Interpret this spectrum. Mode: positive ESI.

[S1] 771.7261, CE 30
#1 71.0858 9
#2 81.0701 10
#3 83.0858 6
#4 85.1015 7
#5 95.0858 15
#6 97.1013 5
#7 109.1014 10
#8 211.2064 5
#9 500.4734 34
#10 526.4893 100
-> Low-mass fragments fit 109.1014 C8H13+, 95.0858 C7H11+, 85.1015 C6H13+, 83.0858 C6H11+, 81.0701 C6H9+, 71.0858 C5H11+. Eluted at 574 s.

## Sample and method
Sample origin: Homo sapiens
Instrument: Thermo Q Exactive Plus Orbitrap
Time: time point 17
Method: CSH, positive mode
Material: jejunum lumen supernatant
Run details: factor: Time point 17
Data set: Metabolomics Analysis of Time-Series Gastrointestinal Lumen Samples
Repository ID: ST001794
